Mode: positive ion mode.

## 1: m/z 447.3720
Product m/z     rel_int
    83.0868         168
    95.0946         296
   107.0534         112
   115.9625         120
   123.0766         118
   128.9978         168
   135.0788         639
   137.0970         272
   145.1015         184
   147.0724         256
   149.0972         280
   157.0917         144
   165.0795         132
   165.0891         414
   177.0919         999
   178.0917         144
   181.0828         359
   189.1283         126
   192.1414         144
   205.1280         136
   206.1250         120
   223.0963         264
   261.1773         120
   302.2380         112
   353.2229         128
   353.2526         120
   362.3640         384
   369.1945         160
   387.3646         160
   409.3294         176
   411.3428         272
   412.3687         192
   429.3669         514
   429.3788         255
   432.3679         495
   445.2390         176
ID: By mass alone: 145.1015 C11H13+, 137.0970 C9H13O+. No formula scored well. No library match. RT 474 s.

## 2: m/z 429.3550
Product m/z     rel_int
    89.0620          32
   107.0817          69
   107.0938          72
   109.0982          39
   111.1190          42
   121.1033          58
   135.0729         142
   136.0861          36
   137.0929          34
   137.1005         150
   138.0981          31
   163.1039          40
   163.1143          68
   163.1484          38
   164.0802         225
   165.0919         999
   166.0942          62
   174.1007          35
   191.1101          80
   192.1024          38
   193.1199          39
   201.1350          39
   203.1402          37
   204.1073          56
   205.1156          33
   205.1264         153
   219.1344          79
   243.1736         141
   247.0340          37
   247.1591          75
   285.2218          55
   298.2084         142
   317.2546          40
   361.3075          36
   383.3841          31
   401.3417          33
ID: By mass alone: 165.0919 C10H13O2+, 107.0817 C3H11N2O2+. No formula scored well. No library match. RT 470 s.

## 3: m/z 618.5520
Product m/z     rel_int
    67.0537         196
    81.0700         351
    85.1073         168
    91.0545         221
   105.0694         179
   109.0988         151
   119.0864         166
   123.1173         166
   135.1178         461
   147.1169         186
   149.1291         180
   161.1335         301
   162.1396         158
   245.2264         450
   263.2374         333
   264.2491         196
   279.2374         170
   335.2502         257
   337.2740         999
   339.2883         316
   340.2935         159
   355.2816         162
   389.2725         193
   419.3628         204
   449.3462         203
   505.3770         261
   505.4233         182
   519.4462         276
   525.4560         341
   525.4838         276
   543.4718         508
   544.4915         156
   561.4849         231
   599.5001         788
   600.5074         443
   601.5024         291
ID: By mass alone: 161.1335 C12H17+, 149.1291 C6H17N2O2+, 147.1169 C11H15+, 135.1178 C10H15+, 123.1173 C9H15+, 119.0864 C9H11+, 105.0694 C8H9+, 91.0545 C7H7+, 81.0700 C6H9+, 67.0537 C5H7+. No formula scored well. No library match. RT 467 s.

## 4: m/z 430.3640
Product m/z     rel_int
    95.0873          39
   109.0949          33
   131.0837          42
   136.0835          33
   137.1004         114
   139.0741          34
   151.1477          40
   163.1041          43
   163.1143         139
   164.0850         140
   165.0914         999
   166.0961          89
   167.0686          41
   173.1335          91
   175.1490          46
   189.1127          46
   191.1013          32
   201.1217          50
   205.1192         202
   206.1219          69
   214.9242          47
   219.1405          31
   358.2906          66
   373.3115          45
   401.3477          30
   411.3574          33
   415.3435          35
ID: By mass alone: 173.1335 C13H17+. Tentative formulas, best first: C23H48N3O4+, score 0.15. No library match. RT 472 s.

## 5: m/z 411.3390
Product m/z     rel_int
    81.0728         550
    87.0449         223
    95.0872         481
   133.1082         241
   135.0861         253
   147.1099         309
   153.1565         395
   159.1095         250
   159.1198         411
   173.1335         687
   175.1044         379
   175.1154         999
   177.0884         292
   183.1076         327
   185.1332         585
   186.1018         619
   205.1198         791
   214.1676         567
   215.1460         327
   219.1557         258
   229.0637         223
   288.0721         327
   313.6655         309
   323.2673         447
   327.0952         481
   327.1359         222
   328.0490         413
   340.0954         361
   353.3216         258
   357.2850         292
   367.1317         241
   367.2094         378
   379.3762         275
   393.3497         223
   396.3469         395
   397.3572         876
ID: By mass alone: 173.1335 C13H17+, 87.0449 C4H7O2+. No formula scored well. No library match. RT 473 s.

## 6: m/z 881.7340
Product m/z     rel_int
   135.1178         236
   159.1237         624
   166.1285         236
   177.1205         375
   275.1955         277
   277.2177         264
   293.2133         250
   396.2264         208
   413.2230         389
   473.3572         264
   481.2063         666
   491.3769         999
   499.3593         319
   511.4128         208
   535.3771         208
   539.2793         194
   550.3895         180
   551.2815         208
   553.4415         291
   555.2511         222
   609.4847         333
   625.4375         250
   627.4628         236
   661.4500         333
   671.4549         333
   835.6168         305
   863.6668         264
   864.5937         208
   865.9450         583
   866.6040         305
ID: By mass alone: 159.1237 C6H15N4O+, 135.1178 C10H15+. No formula scored well. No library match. RT 474 s.

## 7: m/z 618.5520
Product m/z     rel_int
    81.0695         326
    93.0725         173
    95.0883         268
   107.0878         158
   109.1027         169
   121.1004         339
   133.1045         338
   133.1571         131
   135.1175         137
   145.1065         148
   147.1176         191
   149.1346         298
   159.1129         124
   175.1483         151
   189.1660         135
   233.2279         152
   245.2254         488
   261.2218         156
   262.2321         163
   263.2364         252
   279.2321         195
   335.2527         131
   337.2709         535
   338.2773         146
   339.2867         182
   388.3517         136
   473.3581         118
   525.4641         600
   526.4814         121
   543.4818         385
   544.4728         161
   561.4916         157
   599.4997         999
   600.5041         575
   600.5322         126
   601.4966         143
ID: By mass alone: 147.1176 C11H15+, 135.1175 C10H15+, 81.0695 C6H9+. No formula scored well. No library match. RT 469 s.

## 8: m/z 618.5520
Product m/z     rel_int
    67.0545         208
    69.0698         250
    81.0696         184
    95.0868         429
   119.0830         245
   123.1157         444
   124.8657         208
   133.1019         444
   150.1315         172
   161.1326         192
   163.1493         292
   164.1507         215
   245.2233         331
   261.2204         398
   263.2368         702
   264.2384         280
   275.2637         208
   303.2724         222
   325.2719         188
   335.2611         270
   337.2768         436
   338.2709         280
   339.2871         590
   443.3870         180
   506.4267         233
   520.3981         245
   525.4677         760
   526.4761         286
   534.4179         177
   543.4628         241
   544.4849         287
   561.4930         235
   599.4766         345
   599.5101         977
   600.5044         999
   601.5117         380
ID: By mass alone: 161.1326 C12H17+, 133.1019 C10H13+, 81.0696 C6H9+, 69.0698 C5H9+, 67.0545 C5H7+. No formula scored well. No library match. RT 467 s.

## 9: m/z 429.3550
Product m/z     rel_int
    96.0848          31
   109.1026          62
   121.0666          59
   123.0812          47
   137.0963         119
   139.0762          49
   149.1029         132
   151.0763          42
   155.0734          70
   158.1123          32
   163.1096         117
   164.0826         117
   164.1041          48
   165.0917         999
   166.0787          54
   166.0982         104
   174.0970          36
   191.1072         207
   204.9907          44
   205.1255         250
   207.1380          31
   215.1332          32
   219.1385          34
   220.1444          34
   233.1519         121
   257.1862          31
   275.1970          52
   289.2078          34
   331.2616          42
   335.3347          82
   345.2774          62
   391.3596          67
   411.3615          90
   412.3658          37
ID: By mass alone: 165.0917 C10H13O2+, 137.0963 C9H13O+. No formula scored well. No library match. RT 471 s.

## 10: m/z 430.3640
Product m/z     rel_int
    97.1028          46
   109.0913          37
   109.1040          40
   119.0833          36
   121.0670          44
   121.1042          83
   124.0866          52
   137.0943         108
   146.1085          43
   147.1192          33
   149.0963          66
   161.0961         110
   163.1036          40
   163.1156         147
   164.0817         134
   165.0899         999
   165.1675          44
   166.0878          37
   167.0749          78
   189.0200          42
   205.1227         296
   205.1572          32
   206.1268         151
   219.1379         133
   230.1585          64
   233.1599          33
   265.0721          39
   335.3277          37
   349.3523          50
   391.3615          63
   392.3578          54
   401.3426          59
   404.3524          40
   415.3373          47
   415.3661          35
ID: By mass alone: 149.0963 C10H13O+, 124.0866 C6H10N3+. Tentative formulas, best first: C23H48N3O4+, score 0.29. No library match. RT 472 s.

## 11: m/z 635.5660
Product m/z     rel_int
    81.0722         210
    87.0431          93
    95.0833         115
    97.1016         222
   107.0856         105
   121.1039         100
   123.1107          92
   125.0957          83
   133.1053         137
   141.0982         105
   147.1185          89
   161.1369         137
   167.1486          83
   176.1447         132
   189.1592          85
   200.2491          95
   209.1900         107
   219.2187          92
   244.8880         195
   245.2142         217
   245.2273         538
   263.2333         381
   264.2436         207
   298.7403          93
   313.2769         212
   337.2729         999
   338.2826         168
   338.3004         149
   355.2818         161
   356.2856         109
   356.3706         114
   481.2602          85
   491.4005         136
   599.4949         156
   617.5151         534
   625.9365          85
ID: Best ion formula, uncertain: C40H75O5+. This scan alone may not settle the call. RT 474 s.

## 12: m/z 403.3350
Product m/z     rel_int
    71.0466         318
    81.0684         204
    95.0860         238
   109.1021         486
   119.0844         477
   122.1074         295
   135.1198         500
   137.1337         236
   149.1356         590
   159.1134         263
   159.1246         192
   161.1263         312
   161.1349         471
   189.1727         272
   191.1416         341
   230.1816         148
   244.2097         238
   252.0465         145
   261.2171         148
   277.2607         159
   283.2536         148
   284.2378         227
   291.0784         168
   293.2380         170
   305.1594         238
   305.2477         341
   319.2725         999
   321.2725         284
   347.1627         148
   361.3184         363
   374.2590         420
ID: By mass alone: 159.1134 C7H15N2O2+, 109.1021 C8H13+, 95.0860 C7H11+. No formula scored well. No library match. RT 471 s.

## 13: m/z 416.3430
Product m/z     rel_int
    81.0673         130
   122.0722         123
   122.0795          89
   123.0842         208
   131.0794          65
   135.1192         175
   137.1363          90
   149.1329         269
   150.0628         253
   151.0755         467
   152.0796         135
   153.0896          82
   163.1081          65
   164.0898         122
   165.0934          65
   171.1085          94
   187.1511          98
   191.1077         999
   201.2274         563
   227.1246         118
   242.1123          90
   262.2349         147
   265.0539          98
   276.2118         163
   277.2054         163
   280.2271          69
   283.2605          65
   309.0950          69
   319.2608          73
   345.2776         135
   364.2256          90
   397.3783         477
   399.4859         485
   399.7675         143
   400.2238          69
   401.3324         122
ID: By mass alone: 163.1081 C6H15N2O3+, 149.1329 C11H17+. No formula scored well. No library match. RT 471 s.

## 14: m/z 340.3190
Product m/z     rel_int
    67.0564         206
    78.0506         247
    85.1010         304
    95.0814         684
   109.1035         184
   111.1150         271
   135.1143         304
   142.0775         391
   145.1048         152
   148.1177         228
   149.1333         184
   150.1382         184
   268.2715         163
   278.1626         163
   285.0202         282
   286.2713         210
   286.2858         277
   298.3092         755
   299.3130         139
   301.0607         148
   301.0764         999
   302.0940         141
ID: Precursor loses C2H2O to 298.3092. By mass alone: 85.1010 C6H13+. No formula scored well. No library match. RT 469 s.

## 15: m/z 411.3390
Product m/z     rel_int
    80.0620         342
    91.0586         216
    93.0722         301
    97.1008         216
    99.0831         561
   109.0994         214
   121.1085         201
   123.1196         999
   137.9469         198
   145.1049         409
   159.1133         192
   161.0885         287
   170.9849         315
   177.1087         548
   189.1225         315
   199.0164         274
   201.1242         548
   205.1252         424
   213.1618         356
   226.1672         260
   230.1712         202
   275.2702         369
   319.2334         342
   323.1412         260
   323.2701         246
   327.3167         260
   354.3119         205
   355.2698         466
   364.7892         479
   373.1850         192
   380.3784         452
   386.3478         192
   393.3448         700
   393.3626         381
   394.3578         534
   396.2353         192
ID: By mass alone: 159.1133 C7H15N2O2+, 97.1008 C7H13+. No formula scored well. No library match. RT 473 s.

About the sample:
Species: Lecanicillium psalliotae
Instrument: Xevo TQ MS
Medium: white rice
Strain: H35
Study: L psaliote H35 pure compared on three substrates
Tags: Hyperparasite fungi
